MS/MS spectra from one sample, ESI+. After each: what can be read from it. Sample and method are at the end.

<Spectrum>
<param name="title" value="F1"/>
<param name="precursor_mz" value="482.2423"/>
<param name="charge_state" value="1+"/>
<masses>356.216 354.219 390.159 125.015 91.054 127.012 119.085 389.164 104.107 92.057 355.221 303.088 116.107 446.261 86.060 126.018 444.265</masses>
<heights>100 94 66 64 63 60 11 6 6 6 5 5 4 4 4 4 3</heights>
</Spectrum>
Small ions: 119.085 C9H11+, 104.107 C5H14NO+, 91.054 C7H7+. Commonly read as 91.054 (benzyl or tropylium), though other structures fit. It comes off at 320 s.

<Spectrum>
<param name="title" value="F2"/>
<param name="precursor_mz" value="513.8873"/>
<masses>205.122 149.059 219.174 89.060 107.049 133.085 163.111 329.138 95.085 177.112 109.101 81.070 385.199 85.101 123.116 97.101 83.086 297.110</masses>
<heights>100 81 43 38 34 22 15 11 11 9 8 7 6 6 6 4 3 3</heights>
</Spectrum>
Small ions: 163.111 C11H15O+, 133.085 C6H13O3+, 123.116 C9H15+, 109.101 C8H13+, 107.049 C7H7O+, 95.085 C7H11+, 89.060 C4H9O2+, 85.101 C6H13+, 81.070 C6H9+. Commonly read as 133.085 (polyethylene glycol unit), 89.060 (polyethylene glycol unit), though other structures fit. It comes off at 406 s.

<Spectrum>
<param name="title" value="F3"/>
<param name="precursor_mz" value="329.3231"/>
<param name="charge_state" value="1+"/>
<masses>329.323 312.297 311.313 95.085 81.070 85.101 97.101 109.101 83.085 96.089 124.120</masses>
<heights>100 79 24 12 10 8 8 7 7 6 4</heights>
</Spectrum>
Ion formula C20H42NO2+; adduct and structure open. The selected precursor is its M+1 isotope peak. It comes off at 391 s.

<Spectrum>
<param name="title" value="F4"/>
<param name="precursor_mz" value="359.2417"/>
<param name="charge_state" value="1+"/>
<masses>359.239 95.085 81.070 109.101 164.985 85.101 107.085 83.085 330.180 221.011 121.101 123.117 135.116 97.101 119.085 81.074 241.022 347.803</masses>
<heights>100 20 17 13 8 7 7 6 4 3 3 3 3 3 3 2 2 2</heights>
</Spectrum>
Ranked ion formulas (unconfirmed): C19H35O6+ (72% of fragment height). If right, neutral C19H34O6, [M+H]+. Assuming C19H35O6+: main product ions: 135.116 C10H15+, 123.117 C9H15+, 121.101 C9H13+, 119.085 C9H11+, 109.101 C8H13+, 107.085 C8H11+, 97.101 C7H13+, 95.085 C7H11+, 85.101 C6H13+, 83.085 C6H11+, 81.070 C6H9+. It comes off at 378 s.

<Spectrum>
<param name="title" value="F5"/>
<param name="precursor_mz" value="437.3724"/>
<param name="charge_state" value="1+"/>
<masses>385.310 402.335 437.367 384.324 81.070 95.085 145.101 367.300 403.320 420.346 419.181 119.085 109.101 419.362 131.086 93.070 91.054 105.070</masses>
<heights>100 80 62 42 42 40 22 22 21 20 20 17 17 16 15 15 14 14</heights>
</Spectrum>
Neutral losses: NH3 to 420.346, H2O to 419.362, H2O + NH3 to 402.335. Ranked ion formulas (unconfirmed): C26H49N2O3+ (76% of fragment height). If right, neutral C26H48N2O3, [M+H]+. Assuming C26H49N2O3+: main product ions: 420.346 C26H46NO3+, 419.362 C26H47N2O2+, 402.335 C26H44NO2+, 384.324 C26H42NO+, 145.101 C11H13+, 131.086 C10H11+, 119.085 C9H11+, 109.101 C8H13+, 105.070 C8H9+, 95.085 C7H11+, 93.070 C7H9+, 91.054 C7H7+, 81.070 C6H9+. It comes off at 307 s.

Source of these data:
Sample origin: Homo sapiens
Acquired on: Q Exactive
Clinical group: no disease reported
Method: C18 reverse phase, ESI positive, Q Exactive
Material: tooth powder
Extract: methanol-water (1:1)
Title: phase2 1000 teeth
Tags: Teeth, Stains
